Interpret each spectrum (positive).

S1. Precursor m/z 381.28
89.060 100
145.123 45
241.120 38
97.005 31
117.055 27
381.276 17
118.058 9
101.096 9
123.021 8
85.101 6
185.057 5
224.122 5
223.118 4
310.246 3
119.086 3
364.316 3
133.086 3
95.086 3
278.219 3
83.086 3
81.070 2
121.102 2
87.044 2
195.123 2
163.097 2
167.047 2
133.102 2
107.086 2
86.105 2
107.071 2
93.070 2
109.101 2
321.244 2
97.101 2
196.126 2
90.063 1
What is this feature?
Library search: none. No confident formula. Low-mass fragments fit 145.123 C8H17O2+, 117.055 C5H9O3+, 101.096 C6H13O+, 89.060 C4H9O2+, 85.101 C6H13+. RT = 10.8 min

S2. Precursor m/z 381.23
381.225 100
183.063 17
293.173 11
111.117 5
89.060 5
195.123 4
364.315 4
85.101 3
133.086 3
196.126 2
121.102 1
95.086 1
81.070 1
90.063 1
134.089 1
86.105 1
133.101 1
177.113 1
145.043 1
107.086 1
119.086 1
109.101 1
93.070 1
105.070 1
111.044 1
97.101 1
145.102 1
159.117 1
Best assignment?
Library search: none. No confident formula. Low-mass fragments fit 133.086 C6H13O3+, 121.102 C9H13+, 111.117 C8H15+, 95.086 C7H11+, 89.060 C4H9O2+, 85.101 C6H13+, 81.070 C6H9+. RT = 10.6 min

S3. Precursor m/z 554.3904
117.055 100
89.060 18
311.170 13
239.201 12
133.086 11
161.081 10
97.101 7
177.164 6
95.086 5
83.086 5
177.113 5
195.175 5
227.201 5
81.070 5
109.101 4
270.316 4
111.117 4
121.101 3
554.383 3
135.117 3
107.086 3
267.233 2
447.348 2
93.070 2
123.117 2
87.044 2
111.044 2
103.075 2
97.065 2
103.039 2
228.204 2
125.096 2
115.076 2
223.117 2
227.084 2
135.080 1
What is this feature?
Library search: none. No confident formula. Low-mass fragments fit 117.055 C5H9O3+, 97.101 C7H13+, 95.086 C7H11+, 89.060 C4H9O2+, 83.086 C6H11+. RT = 10.6 min

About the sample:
Source given for the study: environmental samples
Acquired on: Q Exactive
Study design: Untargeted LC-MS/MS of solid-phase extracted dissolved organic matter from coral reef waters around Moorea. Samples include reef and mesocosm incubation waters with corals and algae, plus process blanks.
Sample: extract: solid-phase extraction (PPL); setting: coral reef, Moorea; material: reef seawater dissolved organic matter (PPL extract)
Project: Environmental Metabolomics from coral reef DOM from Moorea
